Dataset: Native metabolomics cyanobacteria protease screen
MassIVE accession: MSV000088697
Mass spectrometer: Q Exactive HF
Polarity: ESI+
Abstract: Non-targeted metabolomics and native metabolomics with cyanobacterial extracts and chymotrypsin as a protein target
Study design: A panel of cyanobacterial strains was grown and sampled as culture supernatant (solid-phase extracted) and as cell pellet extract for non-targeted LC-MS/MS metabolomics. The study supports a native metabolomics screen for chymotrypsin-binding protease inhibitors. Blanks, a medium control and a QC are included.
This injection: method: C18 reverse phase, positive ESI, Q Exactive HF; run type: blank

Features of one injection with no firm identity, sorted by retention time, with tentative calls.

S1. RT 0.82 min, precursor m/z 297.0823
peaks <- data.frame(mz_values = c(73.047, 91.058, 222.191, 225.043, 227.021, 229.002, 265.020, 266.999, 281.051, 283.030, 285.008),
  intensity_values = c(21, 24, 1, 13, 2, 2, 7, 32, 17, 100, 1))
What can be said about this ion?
Reads as iron adduct ion (FeC10H25O4S+).

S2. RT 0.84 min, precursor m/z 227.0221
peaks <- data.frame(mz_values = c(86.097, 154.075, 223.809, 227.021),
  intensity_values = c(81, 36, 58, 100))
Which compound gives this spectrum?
Likely inorganic or metal-containing ion. This scan alone may not settle the call.

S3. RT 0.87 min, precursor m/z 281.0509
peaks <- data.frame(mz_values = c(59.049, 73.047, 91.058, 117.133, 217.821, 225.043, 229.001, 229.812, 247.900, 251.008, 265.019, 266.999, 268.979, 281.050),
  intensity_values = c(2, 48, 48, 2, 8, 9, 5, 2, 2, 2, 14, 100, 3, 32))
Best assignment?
Likely siloxane background ion.

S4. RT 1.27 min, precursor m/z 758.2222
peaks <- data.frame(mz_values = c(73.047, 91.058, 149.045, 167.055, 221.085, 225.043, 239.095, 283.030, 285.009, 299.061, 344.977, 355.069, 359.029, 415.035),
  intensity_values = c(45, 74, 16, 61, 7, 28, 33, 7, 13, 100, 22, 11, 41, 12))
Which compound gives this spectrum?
Likely siloxane background ion.

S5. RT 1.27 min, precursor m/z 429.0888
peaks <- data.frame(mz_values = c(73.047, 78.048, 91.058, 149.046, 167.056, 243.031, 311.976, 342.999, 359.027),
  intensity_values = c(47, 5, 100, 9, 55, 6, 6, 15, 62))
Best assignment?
Likely siloxane background ion.

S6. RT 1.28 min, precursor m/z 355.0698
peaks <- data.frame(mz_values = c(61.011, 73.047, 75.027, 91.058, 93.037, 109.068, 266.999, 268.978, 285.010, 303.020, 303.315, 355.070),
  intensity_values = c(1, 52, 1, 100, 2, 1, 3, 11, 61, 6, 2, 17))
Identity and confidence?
Likely siloxane background ion.

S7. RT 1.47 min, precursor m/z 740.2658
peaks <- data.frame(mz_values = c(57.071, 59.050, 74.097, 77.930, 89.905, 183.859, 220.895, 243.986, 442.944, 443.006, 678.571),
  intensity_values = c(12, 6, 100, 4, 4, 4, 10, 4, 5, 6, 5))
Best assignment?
Low-mass fragments fit 74.097 C4H12N+, 59.050 C3H7O+, 57.071 C4H9+. No formula scored well. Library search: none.

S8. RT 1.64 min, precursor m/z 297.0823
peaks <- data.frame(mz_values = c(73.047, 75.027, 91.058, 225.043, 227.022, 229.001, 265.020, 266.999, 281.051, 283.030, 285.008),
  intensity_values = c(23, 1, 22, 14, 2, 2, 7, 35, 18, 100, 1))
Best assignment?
Reads as iron adduct ion (FeC10H25O4S+).

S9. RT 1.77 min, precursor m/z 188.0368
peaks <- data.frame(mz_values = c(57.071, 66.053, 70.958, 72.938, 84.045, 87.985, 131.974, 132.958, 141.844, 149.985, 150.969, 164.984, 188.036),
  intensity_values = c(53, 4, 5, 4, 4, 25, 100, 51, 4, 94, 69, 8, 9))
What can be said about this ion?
Likely inorganic or metal-containing ion.

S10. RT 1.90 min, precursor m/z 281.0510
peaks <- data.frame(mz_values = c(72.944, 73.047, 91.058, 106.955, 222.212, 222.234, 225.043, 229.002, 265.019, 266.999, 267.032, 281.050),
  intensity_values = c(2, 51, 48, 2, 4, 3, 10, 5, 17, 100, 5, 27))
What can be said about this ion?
Likely siloxane background ion.

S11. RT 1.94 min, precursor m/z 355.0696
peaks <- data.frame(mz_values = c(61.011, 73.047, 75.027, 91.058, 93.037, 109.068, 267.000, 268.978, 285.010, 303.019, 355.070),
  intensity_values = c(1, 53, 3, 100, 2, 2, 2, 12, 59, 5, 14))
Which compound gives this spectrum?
Likely siloxane background ion.

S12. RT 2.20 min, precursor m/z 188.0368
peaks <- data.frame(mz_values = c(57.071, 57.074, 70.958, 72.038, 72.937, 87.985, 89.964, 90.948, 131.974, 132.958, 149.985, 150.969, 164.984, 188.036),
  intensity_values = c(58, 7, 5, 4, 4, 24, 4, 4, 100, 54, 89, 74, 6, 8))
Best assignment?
Likely inorganic or metal-containing ion.

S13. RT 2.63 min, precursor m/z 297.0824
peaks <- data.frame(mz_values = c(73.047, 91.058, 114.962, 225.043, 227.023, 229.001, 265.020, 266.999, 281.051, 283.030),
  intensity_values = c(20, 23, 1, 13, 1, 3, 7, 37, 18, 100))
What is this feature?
Reads as iron adduct ion (FeC10H25O4S+).

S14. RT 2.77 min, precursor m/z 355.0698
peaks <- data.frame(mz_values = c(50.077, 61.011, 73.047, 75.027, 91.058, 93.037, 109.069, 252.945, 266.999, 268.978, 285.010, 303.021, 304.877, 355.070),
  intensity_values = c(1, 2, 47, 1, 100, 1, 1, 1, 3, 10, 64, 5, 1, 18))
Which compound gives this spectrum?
Likely siloxane background ion.

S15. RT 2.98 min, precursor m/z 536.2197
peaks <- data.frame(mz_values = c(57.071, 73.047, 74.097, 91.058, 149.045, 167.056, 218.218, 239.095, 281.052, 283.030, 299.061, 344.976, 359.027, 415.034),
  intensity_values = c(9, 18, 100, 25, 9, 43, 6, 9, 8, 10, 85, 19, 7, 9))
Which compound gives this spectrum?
Likely siloxane background ion.

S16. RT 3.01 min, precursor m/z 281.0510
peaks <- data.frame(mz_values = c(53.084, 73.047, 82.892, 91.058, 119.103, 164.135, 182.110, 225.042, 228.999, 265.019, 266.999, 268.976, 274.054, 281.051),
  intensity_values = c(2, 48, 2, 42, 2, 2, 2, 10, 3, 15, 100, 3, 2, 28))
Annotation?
Likely siloxane background ion.

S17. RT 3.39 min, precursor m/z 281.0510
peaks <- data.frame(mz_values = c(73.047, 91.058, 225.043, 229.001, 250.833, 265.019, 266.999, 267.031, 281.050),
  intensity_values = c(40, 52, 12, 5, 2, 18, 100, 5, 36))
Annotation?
Likely siloxane background ion.

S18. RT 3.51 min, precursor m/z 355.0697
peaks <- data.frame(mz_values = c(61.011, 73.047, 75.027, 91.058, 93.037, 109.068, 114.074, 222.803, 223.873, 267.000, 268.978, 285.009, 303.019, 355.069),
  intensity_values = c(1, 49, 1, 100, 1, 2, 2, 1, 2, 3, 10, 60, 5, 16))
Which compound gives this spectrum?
Likely siloxane background ion.

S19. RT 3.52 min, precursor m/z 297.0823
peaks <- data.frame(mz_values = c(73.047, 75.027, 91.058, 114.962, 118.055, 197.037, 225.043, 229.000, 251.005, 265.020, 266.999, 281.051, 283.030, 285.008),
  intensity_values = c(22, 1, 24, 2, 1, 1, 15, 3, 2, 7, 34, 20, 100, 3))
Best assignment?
Reads as iron adduct ion (FeC10H25O4S+).

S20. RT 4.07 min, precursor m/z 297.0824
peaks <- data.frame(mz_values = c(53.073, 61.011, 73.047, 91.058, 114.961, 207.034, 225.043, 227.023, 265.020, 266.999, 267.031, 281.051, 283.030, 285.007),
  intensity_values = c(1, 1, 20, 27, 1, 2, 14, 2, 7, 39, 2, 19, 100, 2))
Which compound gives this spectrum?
Reads as iron adduct ion (FeC10H25O4S+).

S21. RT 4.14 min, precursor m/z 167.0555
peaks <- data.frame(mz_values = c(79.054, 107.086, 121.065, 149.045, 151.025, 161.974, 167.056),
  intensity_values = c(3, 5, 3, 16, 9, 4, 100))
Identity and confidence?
C5H11O6+; most likely C5H10O6 as [M+H]+. No structure assigned.
Structure candidates for C5H10O6 [M+H]+, most likely first: 13% Xylonic acid, O=C(O)C(O)C(O)C(O)CO; 87% something else
Annotated peaks: 167.056 = precursor; 151.025 = C4H7O6+ loss of CH4; 149.045 = C5H9O5+ loss of H2O

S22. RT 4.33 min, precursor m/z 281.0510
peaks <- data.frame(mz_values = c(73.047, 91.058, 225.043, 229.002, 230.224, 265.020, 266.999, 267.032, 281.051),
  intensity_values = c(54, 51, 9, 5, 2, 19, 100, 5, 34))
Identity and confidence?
Likely siloxane background ion.

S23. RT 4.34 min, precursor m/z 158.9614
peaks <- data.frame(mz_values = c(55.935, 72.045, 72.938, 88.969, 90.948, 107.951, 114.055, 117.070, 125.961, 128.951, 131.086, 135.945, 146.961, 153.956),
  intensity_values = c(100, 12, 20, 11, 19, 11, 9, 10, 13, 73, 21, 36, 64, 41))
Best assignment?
Likely inorganic or metal-containing ion.

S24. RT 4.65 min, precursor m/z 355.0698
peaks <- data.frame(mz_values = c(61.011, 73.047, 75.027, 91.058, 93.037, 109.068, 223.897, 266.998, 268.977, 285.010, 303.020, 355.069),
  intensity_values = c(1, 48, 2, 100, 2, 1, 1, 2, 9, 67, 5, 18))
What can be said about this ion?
Likely siloxane background ion.

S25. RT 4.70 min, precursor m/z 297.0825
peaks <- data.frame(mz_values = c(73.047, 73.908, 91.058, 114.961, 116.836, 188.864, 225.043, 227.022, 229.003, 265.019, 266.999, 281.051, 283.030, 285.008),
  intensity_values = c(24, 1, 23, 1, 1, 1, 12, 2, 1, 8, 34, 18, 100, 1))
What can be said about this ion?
Reads as iron adduct ion (FeC10H25O4S+).

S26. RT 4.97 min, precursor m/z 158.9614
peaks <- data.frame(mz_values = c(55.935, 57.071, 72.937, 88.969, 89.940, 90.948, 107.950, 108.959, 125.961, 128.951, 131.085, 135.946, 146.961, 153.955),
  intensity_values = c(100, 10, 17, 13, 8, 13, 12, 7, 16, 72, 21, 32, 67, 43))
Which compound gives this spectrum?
Likely inorganic or metal-containing ion.

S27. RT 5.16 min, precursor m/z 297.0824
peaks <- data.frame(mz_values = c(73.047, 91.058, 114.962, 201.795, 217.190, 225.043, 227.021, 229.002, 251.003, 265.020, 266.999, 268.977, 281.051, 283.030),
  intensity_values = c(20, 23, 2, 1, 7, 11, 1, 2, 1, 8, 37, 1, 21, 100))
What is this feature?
Reads as iron adduct ion (FeC10H25O4S+).

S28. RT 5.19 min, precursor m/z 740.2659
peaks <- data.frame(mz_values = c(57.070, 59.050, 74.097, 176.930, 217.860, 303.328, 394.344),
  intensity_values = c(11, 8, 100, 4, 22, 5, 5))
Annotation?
Low-mass fragments fit 74.097 C4H12N+, 59.050 C3H7O+, 57.070 C4H9+. No formula scored well. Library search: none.

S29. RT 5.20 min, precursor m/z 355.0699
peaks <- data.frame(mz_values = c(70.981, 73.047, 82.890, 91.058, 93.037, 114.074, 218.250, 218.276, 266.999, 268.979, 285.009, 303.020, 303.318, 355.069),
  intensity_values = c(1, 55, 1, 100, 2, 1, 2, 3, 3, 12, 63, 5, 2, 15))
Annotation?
Likely siloxane background ion.
